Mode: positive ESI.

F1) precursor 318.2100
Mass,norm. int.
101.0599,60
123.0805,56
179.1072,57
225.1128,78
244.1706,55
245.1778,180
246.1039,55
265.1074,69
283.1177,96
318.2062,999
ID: Fragments with one fitting formula: 101.0599 C5H9O2+. Retention time: 4.0 min.

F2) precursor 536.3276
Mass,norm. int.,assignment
87.0442,999,C4H7O2+
89.0598,339,C4H9O2+
95.0494,48,C6H7O+
113.0597,224,C6H9O2+
117.0910,47,C6H13O2+
131.0699,110,C6H11O3+
133.0860,193,C6H13O3+
175.0973,38,
177.1127,24,
219.1230,25,
ID: C22H50NO13+; most likely C22H46O13 as [M+NH4]+. No structure assigned. Estimated probability 0.84. Retention time: 4.0 min.

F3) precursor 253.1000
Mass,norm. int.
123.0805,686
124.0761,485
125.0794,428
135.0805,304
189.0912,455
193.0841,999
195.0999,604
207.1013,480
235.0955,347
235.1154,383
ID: Fragments with one fitting formula: 135.0805 C9H11O+, 124.0761 C7H10NO+, 123.0805 C8H11O+. Retention time: 4.0 min.

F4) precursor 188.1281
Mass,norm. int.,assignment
83.0857,102,C6H11+
97.1013,246,C7H13+ loss of C2H5NO3
107.0856,319,C8H11+ loss of CH7NO3
124.1122,134,C8H14N+ loss of CH2O2 + H2O
125.0962,362,C8H13O+ loss of CH5NO2
135.0805,250,C9H11O+ loss of 2 H2O + NH3
142.1228,202,C8H16NO+ loss of CH2O2
153.0912,187,C9H13O2+ loss of H2O + NH3
160.0758,75,
170.1178,999,C9H16NO2+ loss of H2O
ID: Tentatively 9-amino-9-oxononanoic acid, NC(=O)CCCCCCCC(=O)O (C9H17NO3, [M+H]+). Estimated probability 0.53. Retention time: 4.0 min.
Possible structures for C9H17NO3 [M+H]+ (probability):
9-amino-9-oxononanoic acid, NC(=O)CCCCCCCC(=O)O (0.53)
8-amino-7-oxononanoic acid, CC(N)C(=O)CCCCCC(=O)O (0.07)
8-amino-2-methyl-8-oxooctanoic acid, CC(CCCCCC(N)=O)C(=O)O (0.05)
none of these (0.35)

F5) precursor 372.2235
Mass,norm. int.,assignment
87.0443,55,C4H7O2+
89.0599,313,C4H9O2+ (*CCOCCO)
117.0548,999,C5H9O3+
133.0861,265,C6H13O3+ (*CCOCCOCCO)
161.0812,118,C7H13O4+
177.1121,63,C8H17O4+ (*CCOCCOCCOCCO)
319.1169,48,
337.1274,69,
355.1970,122,C15H31O9+ loss of NH3
372.2217,95,precursor
ID: Likely COC(=O)COCCOCCOCCOCCOCCOCCO (C15H30O9, [M+NH4]+). Class: Carboxylic acids and derivatives. Estimated probability 0.73. Retention time: 4.1 min.
Possible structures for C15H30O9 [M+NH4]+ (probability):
COC(=O)COCCOCCOCCOCCOCCOCCO (0.73)
O=C(O)CCOCCOCCOCCOCCOCCOCCO (0.05)
none of these (0.22)

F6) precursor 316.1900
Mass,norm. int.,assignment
85.0650,18,
148.1120,48,C10H14N+
176.1072,462,C11H14NO+
235.0974,12,
235.1338,19,C14H19O3+ loss of C5H7N
253.1079,17,
263.1269,19,
272.2011,169,C18H26NO+ loss of CO2
281.1012,18,
316.1909,999,precursor
ID: Best ion formula, uncertain: C19H26NO3+. Estimated probability 0.81. Retention time: 4.1 min.

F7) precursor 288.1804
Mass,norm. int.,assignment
109.0648,353,C7H9O+
181.0861,447,
195.1015,413,C11H15O3+ loss of C3H11NO2
201.0436,684,
207.1018,461,C12H15O3+ loss of C2H11NO2
219.0549,486,
225.1121,999,C12H17O4+ loss of C2H9NO
235.1338,376,C14H19O3+ loss of 2 H2O + NH3
253.1082,474,
271.1160,722,
ID: C14H26NO5+; most likely C14H22O5 as [M+NH4]+. No structure assigned. This scan alone may not settle the call. Estimated probability 0.72. Retention time: 4.1 min.

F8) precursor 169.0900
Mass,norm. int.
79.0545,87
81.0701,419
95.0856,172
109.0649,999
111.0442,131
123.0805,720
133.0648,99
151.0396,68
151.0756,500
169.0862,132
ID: Not annotated. Retention time: 4.2 min.

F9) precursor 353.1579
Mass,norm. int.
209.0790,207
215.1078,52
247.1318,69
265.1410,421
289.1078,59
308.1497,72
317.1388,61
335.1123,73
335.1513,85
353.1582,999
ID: The ion is C18H25O7+. This scan alone may not settle the call. Retention time: 4.2 min.

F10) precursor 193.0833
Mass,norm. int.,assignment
105.0700,133,C8H9+ loss of CH5NaO3
119.0857,144,C9H11+ loss of H3NaO3
133.0648,82,C9H9O+ loss of H5NaO2
133.1015,134,
147.0805,161,
147.1168,112,
165.0915,105,
175.0756,102,
175.1115,114,
193.0840,999,precursor
ID: C9H14NaO3+; most likely C9H14O3 as [M+Na]+. No structure assigned. Estimated probability 0.77. Retention time: 4.2 min.

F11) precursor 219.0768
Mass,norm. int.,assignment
105.0702,48,C8H9+
123.0805,104,C8H11O+ loss of C3N2O2
145.1014,34,
147.0555,439,C8H7N2O+ loss of C3H4O2
151.0756,173,C9H11O2+ loss of C2N2O
159.0809,40,
159.1171,45,
173.0961,73,
177.0916,37,
219.0774,999,precursor
ID: [M+H]+ of C11H10N2O3; a weak lead is O=C(O)CCn1cnc2ccccc2c1=O or something close to it. Class: Diazanaphthalenes. Estimated probability 0.53. Retention time: 4.2 min.
Possible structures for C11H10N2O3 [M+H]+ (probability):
O=C(O)CCn1cnc2ccccc2c1=O (0.12)
none of these (0.88)

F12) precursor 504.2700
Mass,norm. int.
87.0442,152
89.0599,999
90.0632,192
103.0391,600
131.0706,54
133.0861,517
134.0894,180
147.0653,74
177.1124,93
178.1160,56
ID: Tentative formulas, best first: C26H38N3O7+ (score 0.16, explains 78%). Fragments with one fitting formula: 133.0861 C6H13O3+, 131.0706 C6H11O3+, 103.0391 C4H7O3+, 89.0599 C4H9O2+, 87.0442 C4H7O2+. Possible markers: 133.0861 (polyethylene glycol unit), 89.0599 (polyethylene glycol unit). Retention time: 4.2 min.

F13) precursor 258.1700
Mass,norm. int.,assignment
88.0759,826,
107.0857,437,C8H11+
111.0446,434,C6H7O2+
153.0914,708,C9H13O2+
177.0911,999,C11H13O2+ loss of C2H11NO2
195.1022,623,C11H15O3+ loss of C2H9NO
205.0865,497,
223.0974,901,
234.9528,439,
241.1069,988,
ID: Best ion formula, uncertain: C13H24NO4+. This ion alone may not settle the call. Estimated probability 0.82. Retention time: 4.3 min.

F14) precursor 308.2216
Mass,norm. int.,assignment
162.0914,20,
246.2218,200,C17H28N+ loss of CH2O3
264.2322,999,C17H30NO+ loss of CO2
290.1390,20,
308.2216,839,precursor
ID: Best ion formula, uncertain: C18H30NO3+. Estimated probability 0.59. Retention time: 4.3 min.

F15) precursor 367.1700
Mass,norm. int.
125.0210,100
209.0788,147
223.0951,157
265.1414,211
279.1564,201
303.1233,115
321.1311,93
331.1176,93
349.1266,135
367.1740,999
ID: No annotation. Retention time: 4.3 min.

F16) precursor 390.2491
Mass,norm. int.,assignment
101.0597,203,C5H9O2+
103.0389,95,C4H7O3+
109.0648,435,C7H9O+
111.0444,107,C6H7O2+
123.0807,316,C8H11O+
136.0615,397,
141.0912,117,C8H13O2+
169.0861,999,C9H13O3+
183.1019,117,C10H15O3+
372.1829,548,
ID: Best ion formula, uncertain: C19H36NO7+. Estimated probability 0.58. Retention time: 4.3 min.

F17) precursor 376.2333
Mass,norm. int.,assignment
97.0651,124,C6H9O+
109.0651,357,C7H9O+
125.0597,117,C7H9O2+
169.0860,999,C9H13O3+
183.1014,232,C10H15O3+
189.0913,112,C12H13O2+
295.1189,144,
332.1857,117,
341.1248,139,
358.0991,223,
ID: Best ion formula, uncertain: C18H34NO7+. This scan alone may not settle the call. Estimated probability 0.75. Retention time: 4.3 min.

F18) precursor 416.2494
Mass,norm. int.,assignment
87.0442,49,C4H7O2+
89.0598,335,C4H9O2+
117.0547,999,C5H9O3+
133.0860,281,C6H13O3+
161.0813,84,C7H13O4+
177.1125,80,C8H17O4+
363.1455,27,
381.1537,31,
399.2220,92,C17H35O10+ loss of NH3
416.2464,41,precursor
ID: [M+NH4]+ of C17H34O10; a weak lead is COC(=O)COCCOCCOCCOCCOCCOCCOCCO or something close to it. Estimated probability 0.52. Retention time: 4.3 min.
Possible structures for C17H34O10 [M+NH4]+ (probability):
COC(=O)COCCOCCOCCOCCOCCOCCOCCO (0.38)
none of these (0.62)

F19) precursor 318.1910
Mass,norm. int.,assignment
99.0443,744,C5H7O2+
109.0649,501,C7H9O+
123.0804,256,C8H11O+
139.0755,491,C8H11O2+
169.0861,999,C9H13O3+
247.0964,248,
265.1074,375,
265.1440,272,C15H21O4+ loss of 2 H2O + NH3
283.1172,424,
283.1534,421,C15H23O5+ loss of H2O + NH3
ID: C15H28NO6+; most likely C15H24O6 as [M+NH4]+. No structure assigned. This scan alone may not settle the call. Estimated probability 0.91. Retention time: 4.4 min.

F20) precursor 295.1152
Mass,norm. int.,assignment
103.0391,79,C4H7O3+
117.0548,110,C5H9O3+
189.0914,47,C12H13O2+
191.0683,207,C9H12NaO3+
203.1062,75,C13H15O2+ loss of H5NaO4
231.0546,83,
231.1011,60,
249.1100,345,C12H18NaO4+ loss of CH2O2
277.1078,78,
295.1154,999,precursor
ID: Best ion formula, uncertain: C13H20NaO6+. This ion alone may not settle the call. Estimated probability 0.87. Retention time: 4.4 min.

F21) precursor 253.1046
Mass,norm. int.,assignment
119.0858,231,C9H11+
123.0806,241,C8H11O+
133.1011,235,C10H13+
147.0806,284,C10H11O+
189.0913,230,
193.0846,374,C9H14NaO3+ loss of C2H4O2
207.1009,264,
235.0958,280,
235.1323,256,
253.1052,999,precursor
ID: Best ion formula, uncertain: C11H18NaO5+. Estimated probability 0.63. Retention time: 4.4 min.

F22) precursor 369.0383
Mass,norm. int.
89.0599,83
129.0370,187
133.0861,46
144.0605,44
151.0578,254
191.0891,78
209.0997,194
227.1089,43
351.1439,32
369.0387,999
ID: Tentative formulas, best first: C16H18O4PS2+ (score 0.29, explains 77%). Fragments with one fitting formula: 133.0861 C6H13O3+, 89.0599 C4H9O2+. Possible markers: 133.0861 (polyethylene glycol unit), 89.0599 (polyethylene glycol unit). Retention time: 4.4 min.

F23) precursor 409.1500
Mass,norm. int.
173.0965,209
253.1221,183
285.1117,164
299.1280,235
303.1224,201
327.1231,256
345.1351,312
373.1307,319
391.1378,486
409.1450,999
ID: Mass differences fit CH2O2 + H2O to 345.1351. Retention time: 4.4 min.

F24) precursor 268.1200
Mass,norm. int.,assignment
138.0912,90,C8H12NO+
164.1069,354,C10H14NO+
176.1071,85,C11H14NO+ loss of C2H4O4
192.1018,640,C11H14NO2+ loss of C2H4O3
204.1027,111,C12H14NO2+ loss of CH2O2 + H2O
222.1138,126,
236.0922,89,C12H14NO4+ loss of CH4O
250.1075,961,C13H16NO4+ loss of H2O
250.1435,145,
268.1188,999,precursor
ID: Best ion formula, uncertain: C13H18NO5+. Estimated probability 0.79. Retention time: 4.4 min.

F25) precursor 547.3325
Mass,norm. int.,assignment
87.0442,113,C4H7O2+
89.0598,999,C4H9O2+ (*CCOCCO)
107.0704,29,
131.0704,34,
133.0860,584,C6H13O3+ (*CCOCCOCCO)
177.1123,130,C8H17O4+ (*CCOCCOCCOCCO)
447.3472,29,
ID: Likely dodecaethylene glycol, OCCOCCOCCOCCOCCOCCOCCOCCOCCOCCOCCOCCO (C24H50O13, [M+H]+). Estimated probability 0.84. Retention time: 4.4 min.
Possible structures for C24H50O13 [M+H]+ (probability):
dodecaethylene glycol, OCCOCCOCCOCCOCCOCCOCCOCCOCCOCCOCCOCCO (0.84)
none of these (0.16)

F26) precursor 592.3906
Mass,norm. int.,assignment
87.0442,110,C4H7O2+
89.0598,999,C4H9O2+
103.0391,41,C4H7O3+
107.0704,30,
131.0706,46,C6H11O3+
133.0860,836,C6H13O3+
177.1123,253,C8H17O4+
221.1387,44,C10H21O5+
547.3325,124,C24H51O13+ loss of C2H7N
592.3923,107,precursor
ID: [M+NH4]+ of C26H54O13; a weak lead is OCCOCCOCCOCCOCCOCCCCOCCOCCOCCOCCOCCOCCO or something close to it. Class: Organooxygen compounds. Estimated probability 0.50. Retention time: 4.4 min.
Possible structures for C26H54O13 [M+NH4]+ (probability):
CCOCCOCCOCCOCCOCCOCCOCCOCCOCCOCCOCCOCCO (0.30)
OCCOCCOCCOCCOCCOCCCCOCCOCCOCCOCCOCCOCCO (0.05)
none of these (0.65)

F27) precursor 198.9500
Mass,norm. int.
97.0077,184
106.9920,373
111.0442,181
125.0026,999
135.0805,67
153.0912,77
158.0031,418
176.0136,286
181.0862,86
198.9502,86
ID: Unassigned. Retention time: 4.5 min.

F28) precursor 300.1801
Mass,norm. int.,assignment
139.1117,127,C9H15O+
167.1067,128,C10H15O2+
177.0908,160,
191.1070,371,C12H15O2+
201.0913,231,C13H13O2+ loss of C2H13NO3
209.1178,247,C12H17O3+ loss of C3H9NO2
219.1019,419,C13H15O3+ loss of C2H11NO2
237.1121,401,C13H17O4+ loss of C2H9NO
255.1229,999,C13H19O5+ loss of C2H7N
259.0940,160,
ID: Best ion formula, uncertain: C15H26NO5+. This ion alone may not settle the call. Estimated probability 0.73. Retention time: 4.5 min.

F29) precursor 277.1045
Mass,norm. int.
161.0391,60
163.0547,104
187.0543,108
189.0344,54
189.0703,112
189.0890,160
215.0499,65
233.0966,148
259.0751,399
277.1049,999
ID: Best ion formula, uncertain: C13H18NaO5+. This scan alone may not settle the call. Retention time: 4.5 min.

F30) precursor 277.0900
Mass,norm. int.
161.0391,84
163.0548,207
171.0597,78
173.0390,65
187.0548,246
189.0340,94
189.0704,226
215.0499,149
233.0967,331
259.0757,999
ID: Probably not a sample metabolite as such: calcium adduct ion, CaC17H17O+. Estimated probability 0.59. Retention time: 4.6 min.

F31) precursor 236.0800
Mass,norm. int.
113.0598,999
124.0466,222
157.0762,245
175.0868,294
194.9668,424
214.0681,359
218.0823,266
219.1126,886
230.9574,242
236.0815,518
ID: Fragments with one fitting formula: 157.0762 C10H9N2+, 113.0598 C6H9O2+. Retention time: 4.6 min.

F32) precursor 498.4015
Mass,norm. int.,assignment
100.1121,134,
182.1539,33,
209.1651,157,
210.1491,138,C12H20NO2+
226.1920,66,
326.2807,29,
336.2281,56,
435.3335,238,C23H47O7+ loss of C2H9NO
453.3441,999,C23H49O8+ loss of C2H7N
ID: Best ion formula, uncertain: C25H56NO8+. The call may need more than this one scan. Estimated probability 0.56. Retention time: 4.6 min.
Possible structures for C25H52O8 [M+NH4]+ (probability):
CCCCCCCCCCCOCCOCCOCCOCCOCCOCCOCCO (0.35)
none of these (0.65)

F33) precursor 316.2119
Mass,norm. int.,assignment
109.0651,422,C7H9O+
113.0599,402,C6H9O2+
155.0706,335,C8H11O3+
193.1226,679,
217.1229,481,C14H17O2+ loss of C2H13NO3
235.1332,538,C14H19O3+ loss of C2H11NO2
253.1437,750,C14H21O4+ loss of C2H9NO
263.1285,845,
281.1382,999,
299.1483,697,
ID: Best ion formula, uncertain: C16H30NO5+. This ion alone may not settle the call. Estimated probability 0.77. Retention time: 4.7 min.

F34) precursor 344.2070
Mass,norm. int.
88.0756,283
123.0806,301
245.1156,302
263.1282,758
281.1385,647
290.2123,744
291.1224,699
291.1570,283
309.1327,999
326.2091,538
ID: Best ion formula, uncertain: C17H30NO6+. The call may need more than this one scan. Retention time: 4.7 min.

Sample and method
Organism: Pseudo-nitzschia multiseries
Acquired on: Q-Exactive
Sample: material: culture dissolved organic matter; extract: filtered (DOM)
Project: Pseudonitzschia Metabolomes
